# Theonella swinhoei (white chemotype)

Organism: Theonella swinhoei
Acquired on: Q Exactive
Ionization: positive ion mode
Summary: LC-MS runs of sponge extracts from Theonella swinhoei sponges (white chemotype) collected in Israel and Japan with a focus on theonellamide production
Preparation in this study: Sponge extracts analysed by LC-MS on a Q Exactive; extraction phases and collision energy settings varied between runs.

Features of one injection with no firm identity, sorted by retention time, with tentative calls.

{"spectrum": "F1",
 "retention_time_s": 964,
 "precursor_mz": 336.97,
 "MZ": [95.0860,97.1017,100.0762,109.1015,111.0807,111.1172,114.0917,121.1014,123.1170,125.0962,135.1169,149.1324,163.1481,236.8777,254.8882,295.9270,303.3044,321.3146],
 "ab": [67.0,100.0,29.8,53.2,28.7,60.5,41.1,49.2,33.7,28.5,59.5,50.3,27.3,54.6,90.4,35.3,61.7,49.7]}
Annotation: Small ions: 135.1169 C10H15+, 125.0962 C8H13O+, 123.1170 C9H15+, 121.1014 C9H13+, 114.0917 C6H12NO+, 111.1172 C8H15+, 111.0807 C7H11O+, 109.1015 C8H13+, 100.0762 C5H10NO+, 97.1017 C7H13+, 95.0860 C7H11+.

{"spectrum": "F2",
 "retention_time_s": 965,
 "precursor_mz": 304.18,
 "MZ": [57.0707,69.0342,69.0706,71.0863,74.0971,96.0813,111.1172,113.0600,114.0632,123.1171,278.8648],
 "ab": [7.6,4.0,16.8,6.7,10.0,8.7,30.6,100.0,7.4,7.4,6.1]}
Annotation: Small ions: 123.1171 C9H15+, 113.0600 C6H9O2+, 111.1172 C8H15+, 96.0813 C6H10N+, 74.0971 C4H12N+, 71.0863 C5H11+, 69.0706 C5H9+, 57.0707 C4H9+.

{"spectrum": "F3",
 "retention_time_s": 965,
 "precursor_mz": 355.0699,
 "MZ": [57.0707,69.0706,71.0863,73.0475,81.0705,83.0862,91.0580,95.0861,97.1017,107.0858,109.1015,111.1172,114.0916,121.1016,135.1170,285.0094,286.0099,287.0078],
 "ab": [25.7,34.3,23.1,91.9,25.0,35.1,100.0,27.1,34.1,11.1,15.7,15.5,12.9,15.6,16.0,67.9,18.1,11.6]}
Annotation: Small ions: 135.1170 C10H15+, 121.1016 C9H13+, 114.0916 C6H12NO+, 111.1172 C8H15+, 109.1015 C8H13+, 107.0858 C8H11+, 97.1017 C7H13+, 95.0861 C7H11+, 83.0862 C6H11+, 81.0705 C6H9+, 71.0863 C5H11+, 69.0706 C5H9+, 57.0707 C4H9+.

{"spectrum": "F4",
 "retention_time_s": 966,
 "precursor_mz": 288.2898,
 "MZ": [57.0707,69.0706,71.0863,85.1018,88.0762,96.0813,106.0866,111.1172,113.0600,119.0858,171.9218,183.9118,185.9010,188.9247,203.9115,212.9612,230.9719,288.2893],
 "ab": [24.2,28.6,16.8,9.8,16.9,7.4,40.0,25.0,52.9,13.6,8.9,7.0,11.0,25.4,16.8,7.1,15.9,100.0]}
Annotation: Small ions: 106.0866 C4H12NO2+, 88.0762 C4H10NO+, 85.1018 C6H13+, 71.0863 C5H11+, 69.0706 C5H9+, 57.0707 C4H9+.

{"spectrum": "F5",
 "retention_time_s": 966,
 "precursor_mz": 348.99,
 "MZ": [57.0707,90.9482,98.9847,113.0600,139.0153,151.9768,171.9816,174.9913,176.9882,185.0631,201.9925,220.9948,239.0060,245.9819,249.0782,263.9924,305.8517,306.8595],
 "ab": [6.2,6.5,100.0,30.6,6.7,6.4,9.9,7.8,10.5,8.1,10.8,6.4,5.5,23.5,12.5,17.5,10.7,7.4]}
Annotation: Small ions: 113.0600 C6H9O2+, 57.0707 C4H9+.

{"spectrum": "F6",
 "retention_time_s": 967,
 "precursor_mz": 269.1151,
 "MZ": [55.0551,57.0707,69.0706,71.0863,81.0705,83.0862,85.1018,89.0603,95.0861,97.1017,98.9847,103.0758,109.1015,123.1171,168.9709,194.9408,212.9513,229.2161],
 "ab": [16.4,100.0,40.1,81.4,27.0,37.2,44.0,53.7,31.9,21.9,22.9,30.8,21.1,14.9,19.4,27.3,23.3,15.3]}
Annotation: Small ions: 123.1171 C9H15+, 109.1015 C8H13+, 103.0758 C5H11O2+, 97.1017 C7H13+, 95.0861 C7H11+, 89.0603 C4H9O2+, 85.1018 C6H13+, 83.0862 C6H11+, 81.0705 C6H9+, 71.0863 C5H11+, 69.0706 C5H9+. Possible markers: 89.0603 (polyethylene glycol unit).

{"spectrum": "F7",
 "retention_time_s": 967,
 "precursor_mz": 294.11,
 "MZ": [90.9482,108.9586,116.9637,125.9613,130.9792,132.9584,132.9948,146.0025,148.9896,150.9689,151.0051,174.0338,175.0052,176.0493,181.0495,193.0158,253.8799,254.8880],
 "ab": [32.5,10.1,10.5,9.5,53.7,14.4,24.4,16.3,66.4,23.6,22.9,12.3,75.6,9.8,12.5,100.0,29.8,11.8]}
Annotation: Likely iron adduct ion: FeC9H24N3O4+. Confidence 0.73.

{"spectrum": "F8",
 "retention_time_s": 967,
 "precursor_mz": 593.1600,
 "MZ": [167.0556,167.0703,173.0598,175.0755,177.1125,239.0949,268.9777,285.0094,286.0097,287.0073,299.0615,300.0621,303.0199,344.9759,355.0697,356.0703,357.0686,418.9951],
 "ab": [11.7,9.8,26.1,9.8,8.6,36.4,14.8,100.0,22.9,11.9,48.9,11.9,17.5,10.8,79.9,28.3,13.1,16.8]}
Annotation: Likely siloxane background ion. Confidence 0.95.

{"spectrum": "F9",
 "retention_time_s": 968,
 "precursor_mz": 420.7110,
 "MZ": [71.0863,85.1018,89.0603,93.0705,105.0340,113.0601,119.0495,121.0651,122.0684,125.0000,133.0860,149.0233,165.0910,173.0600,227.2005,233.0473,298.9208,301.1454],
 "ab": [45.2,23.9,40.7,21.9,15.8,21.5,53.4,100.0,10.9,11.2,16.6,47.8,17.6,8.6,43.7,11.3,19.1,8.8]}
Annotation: Small ions: 121.0651 C8H9O+, 113.0601 C6H9O2+, 93.0705 C7H9+, 89.0603 C4H9O2+, 85.1018 C6H13+, 71.0863 C5H11+. Possible markers: 89.0603 (polyethylene glycol unit).

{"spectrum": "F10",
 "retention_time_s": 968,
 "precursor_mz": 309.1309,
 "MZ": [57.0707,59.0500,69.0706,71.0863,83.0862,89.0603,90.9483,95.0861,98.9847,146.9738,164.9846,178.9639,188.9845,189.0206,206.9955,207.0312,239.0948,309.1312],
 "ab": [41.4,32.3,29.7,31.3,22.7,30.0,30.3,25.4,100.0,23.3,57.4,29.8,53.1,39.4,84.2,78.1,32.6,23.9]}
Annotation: Small ions: 95.0861 C7H11+, 89.0603 C4H9O2+, 83.0862 C6H11+, 71.0863 C5H11+, 69.0706 C5H9+, 59.0500 C3H7O+, 57.0707 C4H9+. Possible markers: 89.0603 (polyethylene glycol unit).

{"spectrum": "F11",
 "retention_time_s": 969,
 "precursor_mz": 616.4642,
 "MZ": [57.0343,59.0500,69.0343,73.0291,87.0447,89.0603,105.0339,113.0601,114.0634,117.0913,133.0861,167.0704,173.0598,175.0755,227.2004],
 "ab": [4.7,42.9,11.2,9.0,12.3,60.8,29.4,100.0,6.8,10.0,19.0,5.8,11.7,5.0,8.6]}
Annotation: Small ions: 117.0913 C6H13O2+, 113.0601 C6H9O2+, 89.0603 C4H9O2+, 87.0447 C4H7O2+, 73.0291 C3H5O2+, 69.0343 C4H5O+, 59.0500 C3H7O+. Possible markers: 89.0603 (polyethylene glycol unit).

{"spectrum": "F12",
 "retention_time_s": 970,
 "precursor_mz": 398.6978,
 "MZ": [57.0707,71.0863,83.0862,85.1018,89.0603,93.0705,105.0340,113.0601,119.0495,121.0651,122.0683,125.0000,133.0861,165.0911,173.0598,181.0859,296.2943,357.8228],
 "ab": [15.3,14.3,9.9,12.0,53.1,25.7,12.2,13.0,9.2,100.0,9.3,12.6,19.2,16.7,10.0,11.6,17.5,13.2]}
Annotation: Small ions: 133.0861 C6H13O3+, 121.0651 C8H9O+, 113.0601 C6H9O2+, 93.0705 C7H9+, 89.0603 C4H9O2+, 85.1018 C6H13+, 83.0862 C6H11+, 71.0863 C5H11+. Possible markers: 133.0861 (polyethylene glycol unit), 89.0603 (polyethylene glycol unit).

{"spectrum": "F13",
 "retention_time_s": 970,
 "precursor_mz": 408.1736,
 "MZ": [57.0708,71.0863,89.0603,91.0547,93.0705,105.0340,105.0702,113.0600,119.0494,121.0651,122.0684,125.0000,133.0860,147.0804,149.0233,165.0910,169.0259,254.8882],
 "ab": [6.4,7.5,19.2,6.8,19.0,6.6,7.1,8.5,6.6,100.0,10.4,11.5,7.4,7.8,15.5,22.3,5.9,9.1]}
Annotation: Small ions: 121.0651 C8H9O+, 113.0600 C6H9O2+, 105.0702 C8H9+, 93.0705 C7H9+, 91.0547 C7H7+, 89.0603 C4H9O2+, 71.0863 C5H11+. Possible markers: 89.0603 (polyethylene glycol unit).

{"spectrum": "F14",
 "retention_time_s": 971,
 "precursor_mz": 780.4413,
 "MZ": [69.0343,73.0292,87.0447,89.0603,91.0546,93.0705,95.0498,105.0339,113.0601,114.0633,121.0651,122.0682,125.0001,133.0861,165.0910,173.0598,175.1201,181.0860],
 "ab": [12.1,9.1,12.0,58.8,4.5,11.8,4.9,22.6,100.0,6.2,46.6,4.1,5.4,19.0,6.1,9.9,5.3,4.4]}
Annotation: Small ions: 133.0861 C6H13O3+, 121.0651 C8H9O+, 113.0601 C6H9O2+, 93.0705 C7H9+, 89.0603 C4H9O2+, 87.0447 C4H7O2+, 73.0292 C3H5O2+, 69.0343 C4H5O+. Possible markers: 133.0861 (polyethylene glycol unit), 89.0603 (polyethylene glycol unit).

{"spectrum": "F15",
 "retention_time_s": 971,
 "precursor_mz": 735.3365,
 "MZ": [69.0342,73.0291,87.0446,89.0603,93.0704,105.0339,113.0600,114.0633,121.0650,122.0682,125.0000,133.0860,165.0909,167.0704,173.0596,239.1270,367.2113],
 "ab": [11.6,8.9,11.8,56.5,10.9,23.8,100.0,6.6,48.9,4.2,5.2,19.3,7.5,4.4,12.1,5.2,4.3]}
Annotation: Small ions: 121.0650 C8H9O+, 113.0600 C6H9O2+, 93.0704 C7H9+, 89.0603 C4H9O2+, 87.0446 C4H7O2+, 73.0291 C3H5O2+, 69.0342 C4H5O+. Possible markers: 89.0603 (polyethylene glycol unit).

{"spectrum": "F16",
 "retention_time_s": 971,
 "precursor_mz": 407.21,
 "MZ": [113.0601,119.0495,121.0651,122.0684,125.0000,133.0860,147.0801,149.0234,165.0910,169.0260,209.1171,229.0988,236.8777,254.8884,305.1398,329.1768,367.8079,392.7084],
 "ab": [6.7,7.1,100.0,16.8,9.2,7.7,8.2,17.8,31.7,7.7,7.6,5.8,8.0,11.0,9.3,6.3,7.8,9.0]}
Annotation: Small ions: 121.0651 C8H9O+, 113.0601 C6H9O2+.

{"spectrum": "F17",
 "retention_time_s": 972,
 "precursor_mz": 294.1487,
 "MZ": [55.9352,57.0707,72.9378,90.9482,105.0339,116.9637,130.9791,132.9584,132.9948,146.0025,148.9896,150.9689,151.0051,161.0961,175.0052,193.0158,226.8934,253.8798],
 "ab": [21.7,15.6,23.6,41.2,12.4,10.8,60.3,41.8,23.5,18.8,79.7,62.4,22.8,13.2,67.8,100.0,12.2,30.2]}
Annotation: Small ions: 57.0707 C4H9+.

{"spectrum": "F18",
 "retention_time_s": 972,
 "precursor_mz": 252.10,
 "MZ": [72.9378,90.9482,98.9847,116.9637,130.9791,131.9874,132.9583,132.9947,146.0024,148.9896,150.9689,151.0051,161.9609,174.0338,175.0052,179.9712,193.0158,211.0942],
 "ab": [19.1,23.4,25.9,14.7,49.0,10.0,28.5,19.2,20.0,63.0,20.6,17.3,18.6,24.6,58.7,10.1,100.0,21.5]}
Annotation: Likely iron adduct ion: FeC7H22N3O3+. Confidence 0.85.

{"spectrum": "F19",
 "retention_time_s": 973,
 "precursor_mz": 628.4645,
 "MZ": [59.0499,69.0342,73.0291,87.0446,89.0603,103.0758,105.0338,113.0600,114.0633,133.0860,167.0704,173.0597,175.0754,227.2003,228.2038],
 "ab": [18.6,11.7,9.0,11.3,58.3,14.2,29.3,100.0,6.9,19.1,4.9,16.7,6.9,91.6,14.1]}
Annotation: Small ions: 113.0600 C6H9O2+, 103.0758 C5H11O2+, 89.0603 C4H9O2+, 87.0446 C4H7O2+, 73.0291 C3H5O2+, 69.0342 C4H5O+, 59.0499 C3H7O+. Possible markers: 89.0603 (polyethylene glycol unit).

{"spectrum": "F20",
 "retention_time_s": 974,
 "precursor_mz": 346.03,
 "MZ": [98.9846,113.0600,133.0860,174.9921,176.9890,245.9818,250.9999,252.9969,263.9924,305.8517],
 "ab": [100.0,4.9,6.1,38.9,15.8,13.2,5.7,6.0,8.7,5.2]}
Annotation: No confident match or formula.

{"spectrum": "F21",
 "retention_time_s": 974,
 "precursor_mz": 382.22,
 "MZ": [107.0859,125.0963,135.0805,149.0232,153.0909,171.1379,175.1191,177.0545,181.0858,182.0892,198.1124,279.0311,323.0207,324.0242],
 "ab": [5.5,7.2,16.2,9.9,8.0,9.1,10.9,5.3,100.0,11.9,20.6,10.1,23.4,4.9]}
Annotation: Small ions: 125.0963 C8H13O+, 107.0859 C8H11+.

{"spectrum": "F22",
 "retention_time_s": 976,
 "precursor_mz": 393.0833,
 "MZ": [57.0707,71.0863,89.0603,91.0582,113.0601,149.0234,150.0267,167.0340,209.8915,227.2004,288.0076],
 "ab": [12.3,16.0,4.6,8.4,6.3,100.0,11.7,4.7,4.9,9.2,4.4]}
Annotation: Small ions: 113.0601 C6H9O2+, 71.0863 C5H11+.

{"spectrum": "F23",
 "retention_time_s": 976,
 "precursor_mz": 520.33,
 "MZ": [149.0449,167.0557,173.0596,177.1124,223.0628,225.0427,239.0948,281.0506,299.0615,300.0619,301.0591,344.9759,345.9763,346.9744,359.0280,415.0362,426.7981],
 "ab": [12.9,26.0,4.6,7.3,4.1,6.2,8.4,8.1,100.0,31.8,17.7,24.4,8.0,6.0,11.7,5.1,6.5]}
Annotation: Likely siloxane background ion. Confidence 0.95.

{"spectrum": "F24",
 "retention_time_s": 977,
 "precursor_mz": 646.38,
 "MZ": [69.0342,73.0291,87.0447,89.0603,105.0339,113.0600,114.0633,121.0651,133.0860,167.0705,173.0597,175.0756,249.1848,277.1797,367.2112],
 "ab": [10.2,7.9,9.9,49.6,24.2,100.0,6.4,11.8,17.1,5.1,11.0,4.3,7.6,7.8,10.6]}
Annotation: Small ions: 121.0651 C8H9O+, 113.0600 C6H9O2+, 89.0603 C4H9O2+, 87.0447 C4H7O2+, 73.0291 C3H5O2+, 69.0342 C4H5O+. Possible markers: 89.0603 (polyethylene glycol unit).

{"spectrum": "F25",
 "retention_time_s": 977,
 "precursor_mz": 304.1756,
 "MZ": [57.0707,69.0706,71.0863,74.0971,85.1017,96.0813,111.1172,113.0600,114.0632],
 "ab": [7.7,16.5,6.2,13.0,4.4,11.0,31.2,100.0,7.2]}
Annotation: Small ions: 113.0600 C6H9O2+, 111.1172 C8H15+, 96.0813 C6H10N+, 74.0971 C4H12N+, 71.0863 C5H11+, 69.0706 C5H9+, 57.0707 C4H9+.
